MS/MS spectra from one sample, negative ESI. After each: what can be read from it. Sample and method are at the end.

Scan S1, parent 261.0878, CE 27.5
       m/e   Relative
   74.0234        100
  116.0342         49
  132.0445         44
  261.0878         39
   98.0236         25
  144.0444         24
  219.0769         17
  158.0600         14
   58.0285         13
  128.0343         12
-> Tentative composition C13H13N2O4-. The call may need more than this one scan.

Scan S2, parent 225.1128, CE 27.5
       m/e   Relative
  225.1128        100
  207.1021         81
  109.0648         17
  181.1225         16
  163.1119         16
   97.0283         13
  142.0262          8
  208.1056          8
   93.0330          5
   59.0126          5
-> Tentative composition C12H17O4-. The call may need more than this one scan. Estimated probability 0.58.
Assigned peaks: 225.1128 C12H17O4- precursor; 207.1021 C12H15O3- loss of H2O; 181.1225 C11H17O2- loss of CO2

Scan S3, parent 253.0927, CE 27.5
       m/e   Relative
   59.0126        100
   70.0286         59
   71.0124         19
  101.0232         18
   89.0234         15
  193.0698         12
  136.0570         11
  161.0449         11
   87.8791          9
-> Ion formula C9H17O8-; adduct and structure open.

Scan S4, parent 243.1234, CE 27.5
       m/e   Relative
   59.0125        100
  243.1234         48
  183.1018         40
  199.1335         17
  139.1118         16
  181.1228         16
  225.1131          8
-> Precursor loses CO2 to 199.1335, C2H4O2 to 183.1018.

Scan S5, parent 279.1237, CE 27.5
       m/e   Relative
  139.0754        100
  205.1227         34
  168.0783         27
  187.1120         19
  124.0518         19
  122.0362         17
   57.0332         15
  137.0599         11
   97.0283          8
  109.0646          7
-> Tentative composition C15H19O5-. The call may need more than this one scan.

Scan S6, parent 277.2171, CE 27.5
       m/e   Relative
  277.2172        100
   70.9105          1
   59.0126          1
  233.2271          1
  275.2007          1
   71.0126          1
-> Ion formula C18H29O2-; adduct and structure open.

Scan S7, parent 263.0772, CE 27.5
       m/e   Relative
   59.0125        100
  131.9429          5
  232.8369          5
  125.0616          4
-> Likely formula C10H16O8 ([M-H]-, ion C10H15O8-).

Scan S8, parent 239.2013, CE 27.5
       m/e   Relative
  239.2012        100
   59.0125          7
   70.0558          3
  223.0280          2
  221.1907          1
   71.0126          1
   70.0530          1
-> Ion formula C15H27O2-; adduct and structure open.

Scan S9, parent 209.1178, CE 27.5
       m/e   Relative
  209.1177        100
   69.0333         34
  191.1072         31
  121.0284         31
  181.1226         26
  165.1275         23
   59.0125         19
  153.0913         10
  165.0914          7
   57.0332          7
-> Tentative composition C12H17O3-. The call may need more than this one scan.

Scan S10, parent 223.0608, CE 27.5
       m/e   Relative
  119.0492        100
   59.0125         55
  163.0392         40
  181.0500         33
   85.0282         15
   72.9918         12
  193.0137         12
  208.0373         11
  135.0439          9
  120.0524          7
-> Precursor loses C2H2O to 181.0500, C2H4O2 to 163.0392.

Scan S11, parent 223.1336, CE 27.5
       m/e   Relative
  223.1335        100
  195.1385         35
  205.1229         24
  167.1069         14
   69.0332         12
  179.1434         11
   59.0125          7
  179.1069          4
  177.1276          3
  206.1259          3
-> Precursor loses H2O to 205.1229, CO to 195.1385, CO2 to 179.1434.

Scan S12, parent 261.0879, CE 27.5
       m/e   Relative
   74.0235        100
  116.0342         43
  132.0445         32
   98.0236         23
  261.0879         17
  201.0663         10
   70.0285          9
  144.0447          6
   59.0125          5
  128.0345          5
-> Tentative composition C13H13N2O4-. The call may need more than this one scan.

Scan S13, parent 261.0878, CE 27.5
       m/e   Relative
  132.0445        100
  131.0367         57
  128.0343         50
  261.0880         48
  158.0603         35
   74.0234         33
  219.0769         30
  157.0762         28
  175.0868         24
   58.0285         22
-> Tentative composition C13H13N2O4-. The call may need more than this one scan.

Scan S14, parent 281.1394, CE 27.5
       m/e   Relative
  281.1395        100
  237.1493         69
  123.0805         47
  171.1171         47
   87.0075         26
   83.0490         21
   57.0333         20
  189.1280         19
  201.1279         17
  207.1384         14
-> Precursor loses CO2 to 237.1493, C2H2O3 to 207.1384.

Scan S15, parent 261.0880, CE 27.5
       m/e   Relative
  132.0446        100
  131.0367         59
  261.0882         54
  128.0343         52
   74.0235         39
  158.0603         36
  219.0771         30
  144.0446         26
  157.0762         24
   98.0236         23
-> Tentative composition C13H13N2O4-. The call may need more than this one scan.

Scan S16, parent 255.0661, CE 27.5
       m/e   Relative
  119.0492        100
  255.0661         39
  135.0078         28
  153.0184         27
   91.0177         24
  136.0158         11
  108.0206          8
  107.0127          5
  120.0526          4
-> Tentative composition C15H11O4-. The call may need more than this one scan.

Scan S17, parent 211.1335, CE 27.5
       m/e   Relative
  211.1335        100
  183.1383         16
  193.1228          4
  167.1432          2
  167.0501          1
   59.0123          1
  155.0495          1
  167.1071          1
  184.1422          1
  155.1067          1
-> Precursor loses H2O to 193.1228, CO to 183.1383, CO2 to 167.1432.

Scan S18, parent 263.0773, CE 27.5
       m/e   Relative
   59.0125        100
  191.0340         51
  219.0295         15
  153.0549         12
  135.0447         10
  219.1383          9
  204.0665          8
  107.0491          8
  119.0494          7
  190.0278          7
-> Tentative composition C10H15O8-.

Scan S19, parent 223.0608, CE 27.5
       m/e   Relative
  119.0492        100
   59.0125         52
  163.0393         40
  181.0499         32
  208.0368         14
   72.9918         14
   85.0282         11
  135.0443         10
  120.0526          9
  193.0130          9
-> Precursor loses C2H2O to 181.0499, C2H4O2 to 163.0393.

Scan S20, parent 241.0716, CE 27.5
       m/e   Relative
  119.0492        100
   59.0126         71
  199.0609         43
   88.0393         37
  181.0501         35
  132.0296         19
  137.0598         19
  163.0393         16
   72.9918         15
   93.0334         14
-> Ion formula C11H13O6-; adduct and structure open.

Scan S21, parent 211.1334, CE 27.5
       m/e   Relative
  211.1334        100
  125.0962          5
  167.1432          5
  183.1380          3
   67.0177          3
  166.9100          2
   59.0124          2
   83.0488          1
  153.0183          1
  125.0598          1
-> Precursor loses CO to 183.1380, CO2 to 167.1432.

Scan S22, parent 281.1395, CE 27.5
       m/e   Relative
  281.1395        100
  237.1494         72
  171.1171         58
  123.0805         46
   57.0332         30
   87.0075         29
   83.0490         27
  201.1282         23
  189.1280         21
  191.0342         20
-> Precursor loses CO2 to 237.1494.

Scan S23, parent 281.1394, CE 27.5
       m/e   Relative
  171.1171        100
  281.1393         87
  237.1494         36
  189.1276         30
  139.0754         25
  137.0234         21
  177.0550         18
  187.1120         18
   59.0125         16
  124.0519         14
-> Precursor loses CO2 to 237.1494. Small ions: 124.0519 C5H6N3O-.

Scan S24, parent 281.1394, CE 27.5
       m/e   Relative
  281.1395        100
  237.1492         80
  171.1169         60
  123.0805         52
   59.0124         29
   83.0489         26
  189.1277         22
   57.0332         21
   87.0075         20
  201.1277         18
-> Precursor loses CO2 to 237.1492.

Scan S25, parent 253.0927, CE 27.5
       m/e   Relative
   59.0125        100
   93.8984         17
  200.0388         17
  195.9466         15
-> Likely formula C9H18O8 ([M-H]-, ion C9H17O8-).

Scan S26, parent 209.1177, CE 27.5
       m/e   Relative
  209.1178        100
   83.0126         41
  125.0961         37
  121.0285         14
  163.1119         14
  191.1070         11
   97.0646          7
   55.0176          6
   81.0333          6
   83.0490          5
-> Precursor loses H2O to 191.1070, CH2O2 to 163.1119.

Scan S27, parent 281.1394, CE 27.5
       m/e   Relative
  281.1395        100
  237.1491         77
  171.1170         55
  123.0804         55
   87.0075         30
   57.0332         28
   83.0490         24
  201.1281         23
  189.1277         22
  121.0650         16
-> Precursor loses CO2 to 237.1491.

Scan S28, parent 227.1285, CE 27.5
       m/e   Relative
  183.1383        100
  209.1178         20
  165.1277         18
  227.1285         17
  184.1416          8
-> Tentative composition C12H19O4-. The call may need more than this one scan. Estimated probability 0.58.
Assigned peaks: 227.1285 C12H19O4- precursor; 209.1178 C12H17O3- loss of H2O; 183.1383 C11H19O2- loss of CO2; 165.1277 C11H17O- loss of CH2O3

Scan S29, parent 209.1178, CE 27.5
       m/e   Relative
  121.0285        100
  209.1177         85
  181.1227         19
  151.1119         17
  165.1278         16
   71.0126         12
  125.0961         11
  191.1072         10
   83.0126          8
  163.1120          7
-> Tentative composition C12H17O3-. The call may need more than this one scan.

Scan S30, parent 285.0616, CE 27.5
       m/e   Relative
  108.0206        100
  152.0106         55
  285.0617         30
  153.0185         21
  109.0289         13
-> Precursor loses C5H8O4 to 153.0185, C6H8O6 to 109.0289. Small ions: 108.0206 C4H2N3O-.

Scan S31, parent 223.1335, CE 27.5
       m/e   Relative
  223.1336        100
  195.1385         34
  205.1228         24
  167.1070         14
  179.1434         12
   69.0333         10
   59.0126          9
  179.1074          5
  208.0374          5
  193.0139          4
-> Precursor loses H2O to 205.1228, CO to 195.1385, CO2 to 179.1434.

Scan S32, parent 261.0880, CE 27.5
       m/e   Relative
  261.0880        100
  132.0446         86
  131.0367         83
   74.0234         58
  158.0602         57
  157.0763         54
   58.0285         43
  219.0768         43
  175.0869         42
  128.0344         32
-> Tentative composition C13H13N2O4-. The call may need more than this one scan.

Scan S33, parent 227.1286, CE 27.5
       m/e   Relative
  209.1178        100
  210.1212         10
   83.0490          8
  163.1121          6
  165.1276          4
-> Tentative composition C12H19O4-. The call may need more than this one scan. Estimated probability 0.80.
Assigned peaks: 209.1178 C12H17O3- loss of H2O; 163.1121 C11H15O- loss of CH2O2 + H2O

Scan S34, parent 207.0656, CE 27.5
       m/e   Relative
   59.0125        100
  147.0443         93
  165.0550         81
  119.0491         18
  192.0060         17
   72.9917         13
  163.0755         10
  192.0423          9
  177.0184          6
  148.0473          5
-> Precursor loses C2H2O to 165.0550, C2H4O2 to 147.0443.

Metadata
Organism listed for the study: Indigofera bungeana
MS platform: Q Exactive
Study: Reference metabolome of Indigofera bungeana, several tissues, redundant spectra removed
